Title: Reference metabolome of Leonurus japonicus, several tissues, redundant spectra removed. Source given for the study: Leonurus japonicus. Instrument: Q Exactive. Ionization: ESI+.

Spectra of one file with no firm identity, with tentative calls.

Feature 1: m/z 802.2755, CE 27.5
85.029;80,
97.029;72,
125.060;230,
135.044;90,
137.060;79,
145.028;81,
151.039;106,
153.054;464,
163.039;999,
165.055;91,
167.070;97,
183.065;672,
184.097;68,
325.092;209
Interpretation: By mass alone: 153.054 C8H9O3+, 125.060 C7H9O2+, 97.029 C5H5O2+, 85.029 C4H5O2+.

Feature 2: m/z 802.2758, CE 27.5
69.034;42 C4H5O+,
71.050;54 C4H7O+,
73.029;97 C3H5O2+,
83.050;41 C5H7O+,
85.029;106 C4H5O2+,
97.029;65 C5H5O2+,
117.034;33,
129.055;32,
135.044;87 C8H7O2+,
145.028;68 C9H5O2+,
153.055;35,
163.039;999 C9H7O3+,
183.065;36,
325.092;202 C15H17O8+
Interpretation: C35H48NO20+; most likely C35H44O20 as [M+NH4]+. No structure assigned. Confidence 0.83.

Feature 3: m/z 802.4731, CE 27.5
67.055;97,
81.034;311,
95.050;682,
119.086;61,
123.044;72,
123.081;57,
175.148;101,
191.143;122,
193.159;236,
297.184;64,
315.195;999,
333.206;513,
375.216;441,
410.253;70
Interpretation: By mass alone: 123.081 C8H11O+, 123.044 C7H7O2+, 119.086 C9H11+, 95.050 C6H7O+, 81.034 C5H5O+.

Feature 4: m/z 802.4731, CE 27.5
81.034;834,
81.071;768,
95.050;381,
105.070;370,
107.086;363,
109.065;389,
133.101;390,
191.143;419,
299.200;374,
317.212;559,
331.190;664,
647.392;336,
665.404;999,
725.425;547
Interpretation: By mass alone: 133.101 C10H13+, 109.065 C7H9O+, 107.086 C8H11+, 105.070 C8H9+, 95.050 C6H7O+, 81.071 C6H9+, 81.034 C5H5O+.

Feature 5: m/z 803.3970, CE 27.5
353.172;197 C20H26NaO4+,
413.193;999 C22H30NaO6+,
414.198;48,
431.201;22,
454.221;22
Interpretation: Ion formula probably C44H60NaO12+. Class: Prenol lipids. Confidence 0.79.

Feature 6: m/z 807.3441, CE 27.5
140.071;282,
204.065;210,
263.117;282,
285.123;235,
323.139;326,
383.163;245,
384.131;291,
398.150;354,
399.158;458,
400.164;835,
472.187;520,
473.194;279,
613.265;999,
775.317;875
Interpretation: Mass differences fit CH4O to 775.317. By mass alone: 140.071 C7H10NO2+.

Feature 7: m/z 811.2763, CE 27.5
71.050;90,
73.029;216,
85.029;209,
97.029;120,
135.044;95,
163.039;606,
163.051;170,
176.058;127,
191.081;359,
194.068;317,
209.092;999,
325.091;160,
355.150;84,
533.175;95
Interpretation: By mass alone: 97.029 C5H5O2+, 85.029 C4H5O2+, 71.050 C4H7O+.

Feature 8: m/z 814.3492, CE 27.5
67.055;80 C5H7+,
81.071;60 C6H9+,
91.055;64 C7H7+,
95.086;180 C7H11+,
105.070;115 C8H9+,
109.102;210 C8H13+,
119.086;430 C9H11+,
133.101;523 C10H13+,
135.117;85 C10H15+,
137.096;71 C9H13O+,
147.117;117 C11H15+,
175.148;999 C13H19+,
193.159;207 C13H21O+,
207.065;82 C11H11O4+
Interpretation: Ion formula probably C38H56NO18+. Confidence 0.58.

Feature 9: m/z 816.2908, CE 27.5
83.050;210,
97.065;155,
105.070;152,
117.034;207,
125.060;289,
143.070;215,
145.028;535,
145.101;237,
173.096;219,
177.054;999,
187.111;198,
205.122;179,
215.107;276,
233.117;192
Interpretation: By mass alone: 145.101 C11H13+, 143.070 C7H11O3+, 125.060 C7H9O2+, 105.070 C8H9+, 97.065 C6H9O+, 83.050 C5H7O+.

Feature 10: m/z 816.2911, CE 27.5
85.029;41 C4H5O2+,
97.029;52 C5H5O2+,
117.034;84 C8H5O+,
123.044;48 C7H7O2+,
125.060;234 C7H9O2+,
137.060;51 C8H9O2+,
145.028;311 C9H5O2+,
151.039;106 C8H7O3+,
153.055;434 C8H9O3+,
165.055;77 C9H9O3+,
167.070;84 C9H11O3+,
177.055;999 C10H9O3+,
183.065;695 C9H11O4+,
339.107;257 C16H19O8+
Interpretation: Ion formula probably C36H50NO20+. Confidence 0.60.

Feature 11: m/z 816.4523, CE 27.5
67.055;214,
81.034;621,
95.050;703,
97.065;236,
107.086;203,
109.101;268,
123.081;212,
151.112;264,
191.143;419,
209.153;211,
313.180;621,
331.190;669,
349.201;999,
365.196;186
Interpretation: By mass alone: 151.112 C10H15O+, 123.081 C8H11O+, 109.101 C8H13+, 107.086 C8H11+, 97.065 C6H9O+, 95.050 C6H7O+, 81.034 C5H5O+.

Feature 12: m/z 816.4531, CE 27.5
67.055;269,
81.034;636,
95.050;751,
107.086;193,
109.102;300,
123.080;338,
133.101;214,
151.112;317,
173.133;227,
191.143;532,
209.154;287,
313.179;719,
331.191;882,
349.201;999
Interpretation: By mass alone: 173.133 C13H17+, 151.112 C10H15O+, 133.101 C10H13+, 123.080 C8H11O+, 109.102 C8H13+, 107.086 C8H11+, 95.050 C6H7O+, 81.034 C5H5O+.

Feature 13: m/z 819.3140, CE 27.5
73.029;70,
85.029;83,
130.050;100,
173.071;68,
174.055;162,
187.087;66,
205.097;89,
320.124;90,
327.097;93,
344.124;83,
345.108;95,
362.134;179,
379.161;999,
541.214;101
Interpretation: By mass alone: 130.050 C5H8NO3+, 85.029 C4H5O2+.

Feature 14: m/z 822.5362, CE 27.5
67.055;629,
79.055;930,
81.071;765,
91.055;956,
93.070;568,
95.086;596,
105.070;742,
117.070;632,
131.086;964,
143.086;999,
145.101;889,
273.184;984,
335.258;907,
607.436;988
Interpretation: By mass alone: 145.101 C11H13+, 143.086 C11H11+, 131.086 C10H11+, 117.070 C9H9+, 105.070 C8H9+, 95.086 C7H11+, 93.070 C7H9+, 91.055 C7H7+, 81.071 C6H9+. Commonly read as 91.055 (benzyl or tropylium), though other structures fit.

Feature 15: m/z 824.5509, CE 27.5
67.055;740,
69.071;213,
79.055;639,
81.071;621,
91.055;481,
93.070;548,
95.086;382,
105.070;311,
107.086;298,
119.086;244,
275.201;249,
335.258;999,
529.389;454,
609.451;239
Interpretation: By mass alone: 119.086 C9H11+, 107.086 C8H11+, 105.070 C8H9+, 95.086 C7H11+, 93.070 C7H9+, 91.055 C7H7+, 81.071 C6H9+, 79.055 C6H7+. Commonly read as 91.055 (benzyl or tropylium), though other structures fit.

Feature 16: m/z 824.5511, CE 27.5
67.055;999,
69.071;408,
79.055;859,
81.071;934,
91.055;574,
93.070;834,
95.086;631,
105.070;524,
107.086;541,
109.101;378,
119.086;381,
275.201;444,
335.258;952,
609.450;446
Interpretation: By mass alone: 119.086 C9H11+, 109.101 C8H13+, 107.086 C8H11+, 105.070 C8H9+, 95.086 C7H11+, 93.070 C7H9+, 91.055 C7H7+, 79.055 C6H7+. Commonly read as 91.055 (benzyl or tropylium), though other structures fit.

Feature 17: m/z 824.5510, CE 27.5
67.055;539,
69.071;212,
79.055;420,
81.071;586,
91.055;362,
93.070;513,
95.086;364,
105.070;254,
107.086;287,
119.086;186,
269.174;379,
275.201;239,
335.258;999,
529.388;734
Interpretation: By mass alone: 119.086 C9H11+, 107.086 C8H11+, 105.070 C8H9+, 95.086 C7H11+, 93.070 C7H9+, 91.055 C7H7+, 81.071 C6H9+, 79.055 C6H7+. Commonly read as 91.055 (benzyl or tropylium), though other structures fit.

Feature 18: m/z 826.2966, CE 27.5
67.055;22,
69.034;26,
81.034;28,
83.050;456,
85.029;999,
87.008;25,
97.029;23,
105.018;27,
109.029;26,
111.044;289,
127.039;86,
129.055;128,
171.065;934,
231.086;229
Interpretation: By mass alone: 129.055 C6H9O3+, 127.039 C6H7O3+, 111.044 C6H7O2+, 85.029 C4H5O2+, 83.050 C5H7O+.

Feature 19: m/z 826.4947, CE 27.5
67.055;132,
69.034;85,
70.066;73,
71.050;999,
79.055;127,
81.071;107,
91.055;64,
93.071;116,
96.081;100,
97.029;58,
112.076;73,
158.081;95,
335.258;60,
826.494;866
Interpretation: By mass alone: 158.081 C7H12NO3+, 112.076 C6H10NO+, 97.029 C5H5O2+, 96.081 C6H10N+, 93.071 C7H9+, 91.055 C7H7+, 81.071 C6H9+, 79.055 C6H7+.

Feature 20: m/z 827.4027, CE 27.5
61.029;62 C2H5O2+,
67.055;49 C5H7+,
69.034;48 C4H5O+,
73.029;46 C3H5O2+,
81.071;77 C6H9+,
85.029;68 C4H5O2+,
91.039;43 C3H7O3+,
97.029;65 C5H5O2+,
347.094;42,
405.137;78 C15H26NaO11+,
453.210;157 C21H34NaO9+,
615.262;236 C27H44NaO14+,
665.347;53,
827.403;999 precursor
Interpretation: Ion formula probably C39H64NaO17+. Confidence 0.61.

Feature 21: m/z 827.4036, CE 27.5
61.029;57 C2H5O2+,
67.055;40 C5H7+,
69.034;31 C4H5O+,
73.029;44 C3H5O2+,
81.071;62 C6H9+,
85.029;64 C4H5O2+,
91.040;36 C3H7O3+,
93.071;45 C7H9+,
97.029;62 C5H5O2+,
149.133;31 C11H17+,
405.138;70 C15H26NaO11+,
453.209;156 C21H34NaO9+,
615.261;146 C27H44NaO14+,
827.403;999 precursor
Interpretation: Ion formula probably C39H64NaO17+. Confidence 0.61.

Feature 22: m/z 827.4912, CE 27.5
61.029;50 C2H5O2+,
67.055;52 C5H7+,
69.034;43 C4H5O+,
79.055;50 C6H7+,
81.071;38 C6H9+,
85.029;56 C4H5O2+,
91.040;38 C3H7O3+,
91.055;38 C7H7+,
93.070;49 C7H9+,
97.029;45 C5H5O2+,
331.188;43 C18H28NaO4+,
519.296;44 C29H43O8+,
549.266;54,
827.490;999 precursor
Interpretation: C45H72NaO12+; most likely C45H72O12 as [M+Na]+. No structure assigned. Confidence 0.77.

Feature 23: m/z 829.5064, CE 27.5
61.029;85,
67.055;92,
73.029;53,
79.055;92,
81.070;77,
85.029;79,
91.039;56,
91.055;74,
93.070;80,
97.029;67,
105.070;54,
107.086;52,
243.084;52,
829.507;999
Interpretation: By mass alone: 107.086 C8H11+, 105.070 C8H9+, 97.029 C5H5O2+, 93.070 C7H9+, 91.055 C7H7+, 91.039 C3H7O3+, 85.029 C4H5O2+, 81.070 C6H9+. Commonly read as 91.055 (benzyl or tropylium), though other structures fit.

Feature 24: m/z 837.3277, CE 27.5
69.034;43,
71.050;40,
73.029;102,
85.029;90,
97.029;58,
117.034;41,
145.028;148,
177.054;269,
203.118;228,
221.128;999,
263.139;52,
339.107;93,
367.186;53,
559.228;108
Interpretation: By mass alone: 97.029 C5H5O2+, 85.029 C4H5O2+.

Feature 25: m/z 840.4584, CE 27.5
67.055;239 C5H7+,
79.055;128 C6H7+,
81.071;327 C6H9+,
91.055;116 C7H7+,
93.070;234 C7H9+,
95.086;89 C7H11+,
107.086;123 C8H11+,
133.101;87 C10H13+,
149.133;124 C11H17+,
159.117;122 C12H15+,
177.127;147 C12H17O+,
195.138;104 C12H19O2+,
269.175;999 C15H25O4+,
463.305;160 C27H43O6+
Interpretation: C39H70NO18+; most likely C39H66O18 as [M+NH4]+. No structure assigned. Confidence 0.90.

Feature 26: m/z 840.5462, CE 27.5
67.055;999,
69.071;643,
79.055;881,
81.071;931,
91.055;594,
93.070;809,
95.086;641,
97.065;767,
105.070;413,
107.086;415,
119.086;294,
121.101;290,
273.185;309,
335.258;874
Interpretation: By mass alone: 121.101 C9H13+, 119.086 C9H11+, 107.086 C8H11+, 105.070 C8H9+, 97.065 C6H9O+, 95.086 C7H11+, 93.070 C7H9+, 91.055 C7H7+, 81.071 C6H9+, 79.055 C6H7+. Commonly read as 91.055 (benzyl or tropylium), though other structures fit.

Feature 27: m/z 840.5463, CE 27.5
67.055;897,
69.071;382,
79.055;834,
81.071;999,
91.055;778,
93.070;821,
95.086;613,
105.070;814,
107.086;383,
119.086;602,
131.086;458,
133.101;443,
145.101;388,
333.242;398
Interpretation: By mass alone: 145.101 C11H13+, 133.101 C10H13+, 131.086 C10H11+, 119.086 C9H11+, 107.086 C8H11+, 105.070 C8H9+, 95.086 C7H11+, 93.070 C7H9+, 91.055 C7H7+, 81.071 C6H9+. Commonly read as 91.055 (benzyl or tropylium), though other structures fit.

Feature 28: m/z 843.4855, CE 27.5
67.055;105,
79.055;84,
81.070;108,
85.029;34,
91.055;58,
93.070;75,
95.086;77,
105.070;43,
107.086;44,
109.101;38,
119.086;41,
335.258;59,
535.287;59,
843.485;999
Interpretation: By mass alone: 119.086 C9H11+, 109.101 C8H13+, 107.086 C8H11+, 105.070 C8H9+, 95.086 C7H11+, 93.070 C7H9+, 91.055 C7H7+, 81.070 C6H9+, 79.055 C6H7+. Commonly read as 91.055 (benzyl or tropylium), though other structures fit.

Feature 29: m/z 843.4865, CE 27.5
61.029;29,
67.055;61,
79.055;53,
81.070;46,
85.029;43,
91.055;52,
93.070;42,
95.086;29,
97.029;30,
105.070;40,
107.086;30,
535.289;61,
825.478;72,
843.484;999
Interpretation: Mass differences fit H2O to 825.478. By mass alone: 107.086 C8H11+, 105.070 C8H9+, 97.029 C5H5O2+, 95.086 C7H11+, 93.070 C7H9+, 91.055 C7H7+, 85.029 C4H5O2+, 81.070 C6H9+, 79.055 C6H7+. Commonly read as 91.055 (benzyl or tropylium), though other structures fit.
